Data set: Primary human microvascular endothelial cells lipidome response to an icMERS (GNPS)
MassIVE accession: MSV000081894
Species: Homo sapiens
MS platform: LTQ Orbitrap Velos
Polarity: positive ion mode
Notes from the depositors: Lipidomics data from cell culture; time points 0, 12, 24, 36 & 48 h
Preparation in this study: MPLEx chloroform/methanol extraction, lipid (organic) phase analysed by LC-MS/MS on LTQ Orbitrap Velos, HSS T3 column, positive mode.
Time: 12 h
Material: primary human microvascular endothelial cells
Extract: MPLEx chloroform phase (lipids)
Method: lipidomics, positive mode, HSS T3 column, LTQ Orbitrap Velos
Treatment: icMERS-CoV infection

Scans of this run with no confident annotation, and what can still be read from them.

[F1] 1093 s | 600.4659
97.1006/37
99.1166/22
111.1163/33
113.1319/21
117.0906/94 [C6H13O2+]
131.0698/30
133.0855/999 [C6H13O3+]
140.1430/28
169.1946/32
175.0953/20
177.1115/301 [C8H17O4+]
184.0728/92
221.1376/33
255.2323/27
256.2340/21
257.2473/45 [C16H33O2+]
262.0505/30
301.2731/27
489.2354/32
Annotation: [M+NH4]+ of C30H62O10; probably Polidocanol, CCCCCCCCCCCCOCCOCCOCCOCCOCCOCCOCCOCCOCCO or a near isomer. Likely class: Organooxygen compounds. (p = 0.89).
Candidates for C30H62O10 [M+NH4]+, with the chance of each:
  0.89 Polidocanol, CCCCCCCCCCCCOCCOCCOCCOCCOCCOCCOCCOCCOCCO
  0.11 none of these

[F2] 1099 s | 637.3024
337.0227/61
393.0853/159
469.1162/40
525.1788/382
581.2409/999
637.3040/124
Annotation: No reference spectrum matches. Ranked ion formulas (unconfirmed): C27H50NaO15+ (100% of fragment height). Top candidate: [M+Na]+ of C27H50O15. If C27H50NaO15+: main product ions: 581.2409 C23H42NaO15+, 525.1788 C19H34NaO15+, 469.1162 C15H26NaO15+, 393.0853 C11H21O15+, 337.0227 C7H13O15+. Losses from the precursor: C4H8 to 581.2409.

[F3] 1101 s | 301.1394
135.0800/27 [C9H11O+]
137.1322/18
140.1431/58
149.0593/105 [C9H9O2+]
149.0957/13
179.1437/12
188.0828/26
189.0905/127 [C12H13O2+]
201.1281/13
203.1064/21
216.1132/22
217.1217/583 [C14H17O2+]
227.1419/22
231.1373/19
243.1738/17
245.1532/30
263.7307/18
282.3145/31
283.2044/31
283.2826/13
301.1400/999 [precursor]
Annotation: Tentative composition C16H22NaO4+. The call may need more than this one scan. (p = 0.67).
Candidates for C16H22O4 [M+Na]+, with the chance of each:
  0.14 Diisobutyl phthalate, CC(C)COC(=O)c1ccccc1C(=O)OCC(C)C
  0.05 Dibutyl terephthalate, CCCCOC(=O)c1ccc(C(=O)OCCCC)cc1
  0.81 none of these

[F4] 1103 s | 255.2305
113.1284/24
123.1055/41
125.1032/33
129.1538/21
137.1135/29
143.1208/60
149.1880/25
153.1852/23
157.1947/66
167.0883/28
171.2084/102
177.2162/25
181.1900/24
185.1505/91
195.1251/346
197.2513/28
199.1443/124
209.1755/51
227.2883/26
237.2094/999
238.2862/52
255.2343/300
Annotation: Tentative composition C16H31O2+. This scan alone may not settle the call. Some main peaks are unassigned, so the spectrum may be mixed.

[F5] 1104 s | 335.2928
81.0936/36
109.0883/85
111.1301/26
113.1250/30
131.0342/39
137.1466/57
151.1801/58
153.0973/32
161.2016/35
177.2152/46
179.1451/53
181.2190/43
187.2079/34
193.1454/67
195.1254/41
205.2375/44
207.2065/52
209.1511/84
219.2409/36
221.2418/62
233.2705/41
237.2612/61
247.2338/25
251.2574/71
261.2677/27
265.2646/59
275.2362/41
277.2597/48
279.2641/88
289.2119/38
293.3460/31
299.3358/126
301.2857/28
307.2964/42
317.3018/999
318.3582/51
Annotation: The ion is C22H39O2+. This scan alone may not settle the call. Some main peaks are unassigned, so the spectrum may be mixed.

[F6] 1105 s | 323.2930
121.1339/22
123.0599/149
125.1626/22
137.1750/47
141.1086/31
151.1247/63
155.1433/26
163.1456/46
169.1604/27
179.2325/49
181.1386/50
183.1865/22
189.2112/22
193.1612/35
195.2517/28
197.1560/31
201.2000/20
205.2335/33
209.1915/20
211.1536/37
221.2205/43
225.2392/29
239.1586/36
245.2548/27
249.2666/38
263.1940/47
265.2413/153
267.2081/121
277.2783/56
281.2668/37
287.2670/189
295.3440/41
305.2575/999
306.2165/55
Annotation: Tentative composition C21H39O2+. This scan alone may not settle the call. Some main peaks are unassigned, so the spectrum may be mixed.

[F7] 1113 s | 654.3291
98.8994/53
111.8708/49
136.8699/44
155.0374/50
184.7740/50
220.1239/56
242.8961/54
259.0262/60
354.9507/48
393.0873/76
403.8155/44
405.6549/52
431.0797/61
455.1198/45
525.1870/133
581.2413/999 [C29H43O8P2+]
598.2381/93
612.8643/56
614.8207/54
637.3034/371 [C33H51O8P2+]
Annotation: Tentative composition C33H54NO8P2+. The call may need more than this one scan. (p = 0.57).
Candidates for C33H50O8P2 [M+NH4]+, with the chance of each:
  0.30 CC(C)(C)c1ccc(OP2(=O)OCC3(CO2)COP(=O)(Oc2ccc(C(C)(C)C)cc2C(C)(C)C)OC3)c(C(C)(C)C)c1
  0.70 none of these

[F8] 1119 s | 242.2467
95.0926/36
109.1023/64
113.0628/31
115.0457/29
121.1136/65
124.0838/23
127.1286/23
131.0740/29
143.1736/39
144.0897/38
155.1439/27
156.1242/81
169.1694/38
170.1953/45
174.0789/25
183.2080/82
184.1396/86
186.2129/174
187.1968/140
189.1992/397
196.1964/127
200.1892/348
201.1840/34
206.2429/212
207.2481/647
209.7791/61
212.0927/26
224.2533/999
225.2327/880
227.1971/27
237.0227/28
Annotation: Tentative composition C15H32NO+. This scan alone may not settle the call.

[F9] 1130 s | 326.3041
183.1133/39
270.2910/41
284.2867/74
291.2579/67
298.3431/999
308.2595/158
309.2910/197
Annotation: The ion is C20H40NO2+. This scan alone may not settle the call.

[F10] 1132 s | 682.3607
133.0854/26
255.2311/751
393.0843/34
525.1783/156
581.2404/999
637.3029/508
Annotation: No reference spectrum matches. Ranked ion formulas (unconfirmed): C31H56NO15+ (100% of fragment height). If C31H56NO15+: main product ions: 637.3029 C29H49O15+, 581.2404 C25H41O15+, 525.1783 C21H33O15+, 255.2311 C16H31O2+. Losses from the precursor: C2H7N to 637.3029.

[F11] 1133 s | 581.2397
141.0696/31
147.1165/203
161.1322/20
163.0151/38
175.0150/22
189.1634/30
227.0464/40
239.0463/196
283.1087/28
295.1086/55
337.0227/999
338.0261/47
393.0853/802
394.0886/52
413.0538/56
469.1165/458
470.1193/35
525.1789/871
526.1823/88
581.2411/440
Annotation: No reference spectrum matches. Ranked ion formulas (unconfirmed): C23H42NaO15+ (91% of fragment height). Losses from the precursor: C4H8 to 525.1789. Low-mass fragments fit 147.1165 C11H15+.

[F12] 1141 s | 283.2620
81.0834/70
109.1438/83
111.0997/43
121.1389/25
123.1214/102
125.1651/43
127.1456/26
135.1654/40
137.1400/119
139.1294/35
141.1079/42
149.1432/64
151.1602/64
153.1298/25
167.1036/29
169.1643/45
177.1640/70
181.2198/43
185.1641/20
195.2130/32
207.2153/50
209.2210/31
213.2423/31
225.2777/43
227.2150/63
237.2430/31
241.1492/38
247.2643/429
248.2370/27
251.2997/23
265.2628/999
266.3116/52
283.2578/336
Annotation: The ion is C18H35O2+. This scan alone may not settle the call. Some main peaks are unassigned, so the spectrum may be mixed.

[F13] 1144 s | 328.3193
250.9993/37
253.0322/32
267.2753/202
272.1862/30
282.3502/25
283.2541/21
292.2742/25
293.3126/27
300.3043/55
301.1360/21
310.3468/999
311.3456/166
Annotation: The ion is C20H42NO2+. This scan alone may not settle the call. Some main peaks are unassigned, so the spectrum may be mixed.

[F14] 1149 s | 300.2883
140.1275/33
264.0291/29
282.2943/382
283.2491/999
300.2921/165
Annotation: The ion is C18H38NO2+.

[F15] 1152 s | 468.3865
97.1006/53 [C7H13+]
111.1163/45 [C8H15+]
113.1318/24
117.0905/49 [C6H13O2+]
133.0855/999
141.0695/47 [C11H9+]
151.0960/26
159.0800/29
163.1115/28
169.0757/23
169.1946/30
177.1117/309
195.1223/68 [C8H19O5+]
213.2206/22
221.1374/22
227.0462/49
239.0462/141
239.1483/56 [C10H23O6+]
257.2473/76 [C16H33O2+]
283.1742/189 [C12H27O7+]
301.2723/24
413.0536/335
451.3620/85 [C24H51O7+]
Annotation: Tentatively Hexaethylene glycol monododecyl ether, CCCCCCCCCCCCOCCOCCOCCOCCOCCOCCO or a related isomer (C24H50O7, [M+NH4]+). Likely class: Organooxygen compounds. (p = 0.52).
Candidates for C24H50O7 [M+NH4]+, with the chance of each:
  0.33 Hexaethylene glycol monododecyl ether, CCCCCCCCCCCCOCCOCCOCCOCCOCCOCCO
  0.67 none of these
